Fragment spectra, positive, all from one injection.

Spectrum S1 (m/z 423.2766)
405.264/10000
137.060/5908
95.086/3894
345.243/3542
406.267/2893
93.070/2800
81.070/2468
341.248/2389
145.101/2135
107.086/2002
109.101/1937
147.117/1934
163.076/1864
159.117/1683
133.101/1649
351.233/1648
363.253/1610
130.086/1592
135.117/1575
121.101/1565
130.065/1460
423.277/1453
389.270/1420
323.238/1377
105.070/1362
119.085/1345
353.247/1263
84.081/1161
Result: Small ions: 159.117 C12H15+, 147.117 C11H15+, 145.101 C11H13+, 135.117 C10H15+, 130.065 C9H8N+, 119.085 C9H11+, 109.101 C8H13+, 107.086 C8H11+, 105.070 C8H9+, 95.086 C7H11+, 93.070 C7H9+, 84.081 C5H10N+, 81.070 C6H9+. No confident formula. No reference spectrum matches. RT 4.2 min.

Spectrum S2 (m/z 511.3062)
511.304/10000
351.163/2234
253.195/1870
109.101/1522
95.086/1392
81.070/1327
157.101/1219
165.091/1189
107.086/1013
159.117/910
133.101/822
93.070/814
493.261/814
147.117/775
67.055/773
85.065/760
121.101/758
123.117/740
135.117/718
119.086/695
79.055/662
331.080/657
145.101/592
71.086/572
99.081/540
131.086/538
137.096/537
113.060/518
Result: Small ions: 159.117 C12H15+, 157.101 C12H13+, 147.117 C11H15+, 145.101 C11H13+, 135.117 C10H15+, 131.086 C10H11+, 123.117 C9H15+, 119.086 C9H11+, 109.101 C8H13+, 107.086 C8H11+, 95.086 C7H11+, 93.070 C7H9+, 81.070 C6H9+, 79.055 C6H7+, 71.086 C5H11+, 67.055 C5H7+. No confident formula. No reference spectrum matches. RT 4.2 min.

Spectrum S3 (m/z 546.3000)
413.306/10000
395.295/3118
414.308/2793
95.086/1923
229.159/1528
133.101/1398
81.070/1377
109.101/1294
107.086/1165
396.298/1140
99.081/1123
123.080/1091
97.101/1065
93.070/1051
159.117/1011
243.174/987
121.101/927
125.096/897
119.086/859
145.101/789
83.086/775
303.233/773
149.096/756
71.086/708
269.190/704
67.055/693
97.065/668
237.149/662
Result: Small ions: 159.117 C12H15+, 145.101 C11H13+, 119.086 C9H11+, 109.101 C8H13+, 107.086 C8H11+, 97.101 C7H13+, 95.086 C7H11+, 93.070 C7H9+, 83.086 C6H11+, 81.070 C6H9+, 71.086 C5H11+, 67.055 C5H7+. No confident formula. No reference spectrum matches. RT 4.2 min.

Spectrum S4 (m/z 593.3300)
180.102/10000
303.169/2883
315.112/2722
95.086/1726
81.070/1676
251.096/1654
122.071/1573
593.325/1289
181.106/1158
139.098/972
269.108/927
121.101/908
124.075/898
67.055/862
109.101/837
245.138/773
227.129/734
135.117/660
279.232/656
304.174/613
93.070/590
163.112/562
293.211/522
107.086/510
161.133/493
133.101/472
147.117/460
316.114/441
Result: C33H45N4O6+; most likely C33H44N4O6 as [M+H]+. No structure assigned. Likely class: Tetrapyrroles and derivatives. RT 4.3 min.
Assigned peaks: 67.055 C5H7+ | 81.070 C6H9+ | 93.070 C7H9+ | 95.086 C7H11+ | 107.086 C8H11+ | 109.101 C8H13+ | 122.071 C6H8N3+ | 124.075 C7H10NO+ | 135.117 C10H15+ | 139.098 C6H11N4+ | 147.117 C11H15+ | 161.133 C12H17+ | 163.112 C11H15O+ | 180.102 C10H14NO2+ | 245.138 C12H21O5+ | 269.108 C19H13N2+ | 279.232 C18H31O2+ | 293.211 C18H29O3+ | 303.169 C17H23N2O3+ | 315.112 C20H15N2O2+
Chance of each structure for C33H44N4O6 [M+H]+: 47% Urobilinogen, CCC1=C(C)C(Cc2[nH]c(Cc3[nH]c(CC4NC(=O)C(C)=C4CC)c(C)c3CCC(=O)O)c(CCC(=O)O)c2C)NC1=O | 9% CCC1=C(C)C(Cc2[nH]c(Cc3[nH]c(CC4NC(=O)C(CC)=C4C)c(C)c3CCC(=O)O)c(CCC(=O)O)c2C)NC1=O | 44% not listed

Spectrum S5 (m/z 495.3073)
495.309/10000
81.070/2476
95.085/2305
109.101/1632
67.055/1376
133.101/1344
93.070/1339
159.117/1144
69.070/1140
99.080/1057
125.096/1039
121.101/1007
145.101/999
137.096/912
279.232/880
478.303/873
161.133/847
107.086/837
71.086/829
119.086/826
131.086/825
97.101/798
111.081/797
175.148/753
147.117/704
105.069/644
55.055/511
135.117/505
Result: Small ions: 161.133 C12H17+, 159.117 C12H15+, 147.117 C11H15+, 145.101 C11H13+, 135.117 C10H15+, 131.086 C10H11+, 119.086 C9H11+, 109.101 C8H13+, 107.086 C8H11+, 105.069 C8H9+, 97.101 C7H13+, 95.085 C7H11+, 93.070 C7H9+, 81.070 C6H9+, 71.086 C5H11+, 69.070 C5H9+, 67.055 C5H7+, 55.055 C4H7+. Tentative formulas, best first: C26H43N2O7+ (score 0.11, explains 100%). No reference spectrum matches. RT 4.3 min.

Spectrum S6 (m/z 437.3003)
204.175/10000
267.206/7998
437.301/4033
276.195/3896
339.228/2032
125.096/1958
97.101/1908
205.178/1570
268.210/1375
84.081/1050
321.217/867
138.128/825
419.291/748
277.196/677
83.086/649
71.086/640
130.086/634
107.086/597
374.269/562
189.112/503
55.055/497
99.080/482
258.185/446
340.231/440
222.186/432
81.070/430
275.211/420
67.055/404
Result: Best ion formula, uncertain: C24H41N2O5+. RT 4.3 min.
Assigned peaks: 55.055 C4H7+ | 67.055 C5H7+ | 71.086 C5H11+ | 81.070 C6H9+ | 83.086 C6H11+ | 84.081 C5H10N+ | 97.101 C7H13+ | 99.080 C6H11O+ | 107.086 C8H11+ | 125.096 C8H13O+ | 130.086 C6H12NO2+ | 138.128 C9H16N+ | 189.112 C9H17O4+ | 204.175 C14H22N+ | 222.186 C14H24NO+ | 258.185 C17H24NO+ | 267.206 C15H27N2O2+ | 275.211 C17H27N2O+ | 276.195 C17H26NO2+ | 321.217 C18H29N2O3+ | 339.228 C18H31N2O4+ (C6H10O lost) | 374.269 C23H36NO3+ (CH5NO2 lost) | 419.291 C24H39N2O4+ (H2O lost) | 437.301 C24H41N2O5+ precursor

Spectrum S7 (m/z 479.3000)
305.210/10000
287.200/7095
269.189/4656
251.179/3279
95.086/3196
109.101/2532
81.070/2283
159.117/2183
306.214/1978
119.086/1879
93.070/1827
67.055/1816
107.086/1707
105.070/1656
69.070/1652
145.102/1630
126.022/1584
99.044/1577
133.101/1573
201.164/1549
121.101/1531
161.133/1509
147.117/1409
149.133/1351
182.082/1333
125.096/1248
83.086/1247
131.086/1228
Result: Small ions: 161.133 C12H17+, 159.117 C12H15+, 149.133 C11H17+, 147.117 C11H15+, 145.102 C11H13+, 131.086 C10H11+, 119.086 C9H11+, 109.101 C8H13+, 107.086 C8H11+, 105.070 C8H9+, 95.086 C7H11+, 93.070 C7H9+, 83.086 C6H11+, 81.070 C6H9+, 69.070 C5H9+, 67.055 C5H7+. No confident formula. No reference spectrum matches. RT 4.3 min.

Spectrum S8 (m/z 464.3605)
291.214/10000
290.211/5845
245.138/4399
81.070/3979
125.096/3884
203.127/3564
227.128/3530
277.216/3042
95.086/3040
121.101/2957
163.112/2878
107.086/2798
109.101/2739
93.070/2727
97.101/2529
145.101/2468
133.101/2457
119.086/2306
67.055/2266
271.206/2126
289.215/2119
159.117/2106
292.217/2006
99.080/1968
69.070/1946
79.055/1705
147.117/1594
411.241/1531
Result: Small ions: 159.117 C12H15+, 147.117 C11H15+, 145.101 C11H13+, 119.086 C9H11+, 109.101 C8H13+, 107.086 C8H11+, 97.101 C7H13+, 95.086 C7H11+, 93.070 C7H9+, 81.070 C6H9+, 79.055 C6H7+, 69.070 C5H9+, 67.055 C5H7+. No confident formula. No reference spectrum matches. RT 4.3 min.

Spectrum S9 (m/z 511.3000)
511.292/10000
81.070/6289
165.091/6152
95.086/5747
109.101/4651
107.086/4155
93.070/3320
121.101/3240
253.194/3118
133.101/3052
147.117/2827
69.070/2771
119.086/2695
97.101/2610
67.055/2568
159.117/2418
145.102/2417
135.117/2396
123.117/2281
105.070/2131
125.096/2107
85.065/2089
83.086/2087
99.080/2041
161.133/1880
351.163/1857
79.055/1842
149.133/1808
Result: Small ions: 161.133 C12H17+, 159.117 C12H15+, 149.133 C11H17+, 147.117 C11H15+, 145.102 C11H13+, 135.117 C10H15+, 123.117 C9H15+, 119.086 C9H11+, 109.101 C8H13+, 107.086 C8H11+, 105.070 C8H9+, 97.101 C7H13+, 95.086 C7H11+, 93.070 C7H9+, 83.086 C6H11+, 81.070 C6H9+, 79.055 C6H7+, 69.070 C5H9+, 67.055 C5H7+. Tentative formulas, best first: C26H43N2O8+ (score 0.15, explains 100%). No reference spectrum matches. RT 4.3 min.

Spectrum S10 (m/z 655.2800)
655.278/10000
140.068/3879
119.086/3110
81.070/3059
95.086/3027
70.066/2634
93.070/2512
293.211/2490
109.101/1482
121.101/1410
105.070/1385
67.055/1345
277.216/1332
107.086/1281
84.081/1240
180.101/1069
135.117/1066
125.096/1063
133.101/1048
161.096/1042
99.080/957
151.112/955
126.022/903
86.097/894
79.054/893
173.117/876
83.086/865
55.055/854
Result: Small ions: 135.117 C10H15+, 119.086 C9H11+, 109.101 C8H13+, 107.086 C8H11+, 105.070 C8H9+, 95.086 C7H11+, 93.070 C7H9+, 86.097 C5H12N+, 84.081 C5H10N+, 83.086 C6H11+, 81.070 C6H9+, 79.054 C6H7+, 70.066 C4H8N+, 67.055 C5H7+, 55.055 C4H7+. Possible markers: 86.097 (leucine or isoleucine immonium), 84.081 (lysine or pipecolate immonium), 70.066 (proline immonium). No confident formula. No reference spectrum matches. RT 4.3 min.

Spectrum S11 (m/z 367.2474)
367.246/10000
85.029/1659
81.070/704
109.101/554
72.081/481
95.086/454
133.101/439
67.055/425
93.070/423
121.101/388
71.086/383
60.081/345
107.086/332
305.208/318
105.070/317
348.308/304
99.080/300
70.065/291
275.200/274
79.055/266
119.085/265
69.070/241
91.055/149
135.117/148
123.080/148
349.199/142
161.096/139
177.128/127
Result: Small ions: 135.117 C10H15+, 119.085 C9H11+, 109.101 C8H13+, 107.086 C8H11+, 105.070 C8H9+, 95.086 C7H11+, 93.070 C7H9+, 91.055 C7H7+, 85.029 C4H5O2+, 81.070 C6H9+, 79.055 C6H7+, 72.081 C4H10N+, 71.086 C5H11+, 70.065 C4H8N+, 69.070 C5H9+, 67.055 C5H7+, 60.081 C3H10N+. Possible markers: 85.029 (the acylcarnitine marker), 70.065 (proline immonium). No confident formula. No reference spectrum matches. RT 4.3 min.

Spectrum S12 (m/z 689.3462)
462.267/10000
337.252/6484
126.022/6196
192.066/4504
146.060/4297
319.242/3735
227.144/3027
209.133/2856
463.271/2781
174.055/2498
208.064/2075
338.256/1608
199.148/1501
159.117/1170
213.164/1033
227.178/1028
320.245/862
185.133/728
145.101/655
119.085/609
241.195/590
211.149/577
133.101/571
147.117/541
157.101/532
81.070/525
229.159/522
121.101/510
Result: Small ions: 159.117 C12H15+, 157.101 C12H13+, 147.117 C11H15+, 145.101 C11H13+, 119.085 C9H11+, 81.070 C6H9+. No confident formula. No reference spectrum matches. RT 4.3 min.

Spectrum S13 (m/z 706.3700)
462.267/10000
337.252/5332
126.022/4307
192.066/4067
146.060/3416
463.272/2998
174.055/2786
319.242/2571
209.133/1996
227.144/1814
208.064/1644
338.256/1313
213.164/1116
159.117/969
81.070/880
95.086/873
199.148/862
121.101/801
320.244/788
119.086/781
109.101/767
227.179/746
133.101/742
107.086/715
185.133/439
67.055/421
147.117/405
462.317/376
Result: Best ion formula, uncertain: C36H56N3O9S+. RT 4.3 min.
Assigned peaks: 67.055 C5H7+ | 81.070 C6H9+ | 95.086 C7H11+ | 107.086 C8H11+ | 109.101 C8H13+ | 119.086 C9H11+ | 126.022 C2H8NO3S+ | 146.060 C9H8NO+ | 147.117 C11H15+ | 159.117 C12H15+ | 174.055 C10H8NO2+ | 185.133 C14H17+ | 192.066 C10H10NO3+ | 199.148 C15H19+ | 208.064 C7H14NO4S+ | 213.164 C16H21+ | 227.144 C16H19O+ | 227.179 C17H23+

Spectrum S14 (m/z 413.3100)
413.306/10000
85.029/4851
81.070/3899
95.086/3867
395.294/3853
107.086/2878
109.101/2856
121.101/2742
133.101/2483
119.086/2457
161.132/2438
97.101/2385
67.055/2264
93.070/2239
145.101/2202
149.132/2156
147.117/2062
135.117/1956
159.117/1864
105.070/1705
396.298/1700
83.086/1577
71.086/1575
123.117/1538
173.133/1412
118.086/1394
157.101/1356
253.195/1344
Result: Small ions: 173.133 C13H17+, 161.132 C12H17+, 159.117 C12H15+, 157.101 C12H13+, 149.132 C11H17+, 147.117 C11H15+, 145.101 C11H13+, 135.117 C10H15+, 123.117 C9H15+, 119.086 C9H11+, 118.086 C5H12NO2+, 109.101 C8H13+, 107.086 C8H11+, 105.070 C8H9+, 97.101 C7H13+, 95.086 C7H11+, 93.070 C7H9+, 85.029 C4H5O2+, 83.086 C6H11+, 81.070 C6H9+, 71.086 C5H11+, 67.055 C5H7+. No confident formula. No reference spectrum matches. RT 4.3 min.

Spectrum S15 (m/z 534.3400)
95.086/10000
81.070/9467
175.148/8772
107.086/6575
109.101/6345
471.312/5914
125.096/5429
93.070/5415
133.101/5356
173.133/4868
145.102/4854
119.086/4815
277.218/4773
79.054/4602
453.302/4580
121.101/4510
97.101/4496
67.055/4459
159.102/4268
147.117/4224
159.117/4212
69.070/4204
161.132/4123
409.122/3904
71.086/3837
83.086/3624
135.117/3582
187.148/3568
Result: Best ion formula, uncertain: C30H48NO7+. RT 4.4 min.
Assigned peaks: 67.055 C5H7+ | 69.070 C5H9+ | 71.086 C5H11+ | 79.054 C6H7+ | 81.070 C6H9+ | 83.086 C6H11+ | 93.070 C7H9+ | 95.086 C7H11+ | 97.101 C7H13+ | 107.086 C8H11+ | 109.101 C8H13+ | 119.086 C9H11+ | 125.096 C8H13O+ | 135.117 C10H15+ | 145.102 C11H13+ | 147.117 C11H15+ | 159.102 C8H15O3+ | 159.117 C12H15+ | 161.132 C12H17+ | 173.133 C13H17+ | 175.148 C13H19+ | 187.148 C14H19+ | 277.218 C18H29O2+ | 453.302 C29H41O4+ (CH7NO3 lost) | 471.312 C29H43O5+ (CH5NO2 lost)

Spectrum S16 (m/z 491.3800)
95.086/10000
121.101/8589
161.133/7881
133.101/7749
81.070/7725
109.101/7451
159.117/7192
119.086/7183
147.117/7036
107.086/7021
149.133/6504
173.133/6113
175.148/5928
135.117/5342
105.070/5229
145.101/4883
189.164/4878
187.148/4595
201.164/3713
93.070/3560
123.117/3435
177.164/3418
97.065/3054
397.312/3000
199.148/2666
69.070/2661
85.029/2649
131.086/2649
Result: Small ions: 173.133 C13H17+, 161.133 C12H17+, 159.117 C12H15+, 149.133 C11H17+, 147.117 C11H15+, 145.101 C11H13+, 135.117 C10H15+, 131.086 C10H11+, 123.117 C9H15+, 119.086 C9H11+, 109.101 C8H13+, 107.086 C8H11+, 105.070 C8H9+, 95.086 C7H11+, 93.070 C7H9+, 85.029 C4H5O2+, 81.070 C6H9+, 69.070 C5H9+. Tentative formulas, best first: C24H51N4O6+ (score 0.16, explains 100%). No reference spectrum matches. RT 4.4 min.

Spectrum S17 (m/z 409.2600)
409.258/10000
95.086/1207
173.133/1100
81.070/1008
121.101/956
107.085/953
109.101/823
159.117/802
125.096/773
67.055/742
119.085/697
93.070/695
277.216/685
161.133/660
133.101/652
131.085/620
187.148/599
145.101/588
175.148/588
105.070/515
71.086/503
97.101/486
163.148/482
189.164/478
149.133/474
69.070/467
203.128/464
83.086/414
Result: Best ion formula, uncertain: C23H37O6+. This scan alone may not settle the call. RT 4.4 min.
Assigned peaks: 67.055 C5H7+ | 69.070 C5H9+ | 71.086 C5H11+ | 81.070 C6H9+ | 83.086 C6H11+ | 93.070 C7H9+ | 95.086 C7H11+ | 97.101 C7H13+ | 105.070 C8H9+ | 107.085 C8H11+ | 109.101 C8H13+ | 119.085 C9H11+ | 125.096 C8H13O+ | 131.085 C10H11+ | 145.101 C11H13+ | 149.133 C11H17+ | 159.117 C12H15+ | 161.133 C12H17+ | 163.148 C12H19+ | 173.133 C13H17+ | 175.148 C13H19+ | 187.148 C14H19+ | 189.164 C14H21+ | 203.128 C10H19O4+ | 277.216 C18H29O2+ | 409.258 C23H37O6+ precursor

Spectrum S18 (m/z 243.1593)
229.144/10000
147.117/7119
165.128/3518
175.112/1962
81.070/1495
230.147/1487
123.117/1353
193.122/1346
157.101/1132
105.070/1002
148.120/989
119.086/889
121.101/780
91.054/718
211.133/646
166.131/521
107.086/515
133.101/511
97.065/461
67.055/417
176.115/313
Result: A weak lead: FA 12:2;O2 methyl ester, C13H22O4, [M+H]+. RT 4.4 min.
Assigned peaks: 67.055 C5H7+ | 81.070 C6H9+ | 91.054 C7H7+ | 97.065 C6H9O+ | 105.070 C8H9+ | 107.086 C8H11+ | 119.086 C9H11+ | 123.117 C9H15+ | 147.117 C11H15+ (C2H8O4 lost) | 157.101 C12H13+ (CH10O4 lost) | 165.128 C11H17O+ (C2H6O3 lost) | 175.112 C12H15O+ (CH8O3 lost) | 193.122 C12H17O2+ (CH6O2 lost) | 211.133 C12H19O3+ (CH4O lost) | 229.144 C12H21O4+ (CH2 lost)

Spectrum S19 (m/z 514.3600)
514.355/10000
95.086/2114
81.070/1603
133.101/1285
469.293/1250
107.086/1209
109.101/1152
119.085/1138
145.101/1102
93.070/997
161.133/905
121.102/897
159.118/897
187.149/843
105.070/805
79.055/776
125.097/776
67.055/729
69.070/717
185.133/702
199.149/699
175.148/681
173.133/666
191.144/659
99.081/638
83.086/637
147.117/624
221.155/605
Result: Small ions: 173.133 C13H17+, 161.133 C12H17+, 159.118 C12H15+, 147.117 C11H15+, 145.101 C11H13+, 125.097 C8H13O+, 119.085 C9H11+, 109.101 C8H13+, 107.086 C8H11+, 105.070 C8H9+, 99.081 C6H11O+, 95.086 C7H11+, 93.070 C7H9+, 83.086 C6H11+, 81.070 C6H9+, 79.055 C6H7+, 69.070 C5H9+, 67.055 C5H7+. No confident formula. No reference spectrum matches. RT 4.4 min.

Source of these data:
Sample origin: Mus musculus
Acquired on: Q Exactive
Preparation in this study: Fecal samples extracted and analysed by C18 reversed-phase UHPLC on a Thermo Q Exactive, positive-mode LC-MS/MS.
Run details: method: C18 RP UHPLC, Q Exactive, positive mode; strain: C57BL/6N; medium: regular chow diet; treatment: control (no sleep disruption); latitude and longitude as deposited: 42.06 N, 87.67 W; time: before sleep disruption; material: feces
Title: ONR MouseStudy
